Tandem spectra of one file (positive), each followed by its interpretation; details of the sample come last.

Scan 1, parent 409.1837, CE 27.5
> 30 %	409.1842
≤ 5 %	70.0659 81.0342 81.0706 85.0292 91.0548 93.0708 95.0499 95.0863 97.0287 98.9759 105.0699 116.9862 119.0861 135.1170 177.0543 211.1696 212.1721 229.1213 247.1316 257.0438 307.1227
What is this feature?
Precursor loses C6H10O5 to 247.1316, C6H12O6 to 229.1213. Fragments with one fitting formula: 135.1170 C10H15+, 119.0861 C9H11+, 105.0699 C8H9+, 97.0287 C5H5O2+, 95.0863 C7H11+, 95.0499 C6H7O+, 91.0548 C7H7+, 81.0706 C6H9+, 81.0342 C5H5O+, 70.0659 C4H8N+. Possible markers: 91.0548 (benzyl or tropylium), 70.0659 (proline immonium).

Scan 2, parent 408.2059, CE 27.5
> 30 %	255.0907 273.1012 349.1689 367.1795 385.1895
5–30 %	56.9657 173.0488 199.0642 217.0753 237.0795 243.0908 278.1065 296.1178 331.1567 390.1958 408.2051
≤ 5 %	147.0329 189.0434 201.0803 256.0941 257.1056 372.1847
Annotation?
Likely metal adduct ion.

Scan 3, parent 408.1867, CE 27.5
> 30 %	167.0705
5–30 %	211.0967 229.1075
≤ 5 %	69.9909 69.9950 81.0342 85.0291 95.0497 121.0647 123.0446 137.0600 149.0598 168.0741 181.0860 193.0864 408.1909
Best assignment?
Tentatively COc1cc(CC(O)CO)cc(OC)c1OC1OC(CO)C(O)C(O)C1O or a related isomer (C17H26O10, [M+NH4]+).
Annotated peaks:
- m/z 85.0291 C4H5O2+
- m/z 167.0705 C9H11O3+
- m/z 211.0967 C11H15O4+
- m/z 229.1075 C11H17O5+
- m/z 408.1909 precursor
Ranked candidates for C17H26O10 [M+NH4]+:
- COc1cc(CC(O)CO)cc(OC)c1OC1OC(CO)C(O)C(O)C1O 0.53
- Todatriol glucoside, COc1cc(CC(O)COC2OC(CO)C(O)C(O)C2O)cc(O)c1OC 0.10
- COc1cc(CC(O)COC2OC(CO)C(O)C(O)C2O)cc(OC)c1O 0.06
- something else 0.31

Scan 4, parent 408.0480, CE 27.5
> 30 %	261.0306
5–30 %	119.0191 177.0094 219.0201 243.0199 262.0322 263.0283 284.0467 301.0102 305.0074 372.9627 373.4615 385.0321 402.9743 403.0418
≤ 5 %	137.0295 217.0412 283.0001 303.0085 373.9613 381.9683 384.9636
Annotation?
Likely metal adduct ion.

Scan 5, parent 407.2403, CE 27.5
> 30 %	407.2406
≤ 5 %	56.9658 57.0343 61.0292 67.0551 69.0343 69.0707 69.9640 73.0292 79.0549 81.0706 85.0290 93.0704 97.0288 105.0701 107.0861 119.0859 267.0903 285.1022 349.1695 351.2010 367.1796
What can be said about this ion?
Fragments with one fitting formula: 119.0859 C9H11+, 107.0861 C8H11+, 105.0701 C8H9+, 97.0288 C5H5O2+, 93.0704 C7H9+, 85.0290 C4H5O2+, 81.0706 C6H9+, 79.0549 C6H7+.

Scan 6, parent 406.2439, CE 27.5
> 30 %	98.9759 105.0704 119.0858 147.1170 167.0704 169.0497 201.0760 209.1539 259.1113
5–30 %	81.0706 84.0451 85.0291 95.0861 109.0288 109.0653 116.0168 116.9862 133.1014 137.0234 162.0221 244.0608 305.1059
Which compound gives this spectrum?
Best ion formula, uncertain: C19H36NO8+.
Annotated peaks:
- m/z 81.0706 C6H9+
- m/z 85.0291 C4H5O2+
- m/z 95.0861 C7H11+
- m/z 105.0704 C8H9+
- m/z 109.0288 C6H5O2+
- m/z 109.0653 C7H9O+
- m/z 119.0858 C9H11+
- m/z 133.1014 C10H13+
- m/z 137.0234 C7H5O3+
- m/z 147.1170 C11H15+
- m/z 167.0704 C9H11O3+
- m/z 169.0497 C8H9O4+
- m/z 201.0760 C9H13O5+
- m/z 209.1539 C13H21O2+

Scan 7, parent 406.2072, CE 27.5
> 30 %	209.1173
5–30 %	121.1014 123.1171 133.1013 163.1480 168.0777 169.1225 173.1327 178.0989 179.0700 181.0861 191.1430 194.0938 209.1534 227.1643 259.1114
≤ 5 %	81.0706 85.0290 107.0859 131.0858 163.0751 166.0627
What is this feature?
Best ion formula, uncertain: C18H32NO9+.
Annotated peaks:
- m/z 85.0290 C4H5O2+
- m/z 107.0859 C8H11+
- m/z 121.1014 C9H13+
- m/z 123.1171 C9H15+
- m/z 133.1013 C10H13+
- m/z 163.0751 C10H11O2+
- m/z 163.1480 C12H19+
- m/z 169.1225 C10H17O2+
- m/z 173.1327 C13H17+
- m/z 178.0989 C11H14O2+•
- m/z 179.0700 C10H11O3+
- m/z 181.0861 C10H13O3+
- m/z 191.1430 C13H19O+
- m/z 194.0938 C11H14O3+•
- m/z 209.1173 C12H17O3+
- m/z 209.1534 C13H21O2+
- m/z 227.1643 C13H23O3+

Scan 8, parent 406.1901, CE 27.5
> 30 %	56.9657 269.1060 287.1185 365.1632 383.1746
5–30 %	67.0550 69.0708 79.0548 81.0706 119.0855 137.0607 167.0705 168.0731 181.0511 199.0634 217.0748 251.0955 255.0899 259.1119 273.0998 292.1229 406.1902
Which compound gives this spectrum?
Fragments with one fitting formula: 119.0855 C9H11+, 81.0706 C6H9+, 79.0548 C6H7+, 67.0550 C5H7+.

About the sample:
Species named by the depositors: Macadamia ternifolia
MS platform: Q Exactive
Project: Reference metabolome of Macadamia ternifolia, several tissues, redundant spectra removed
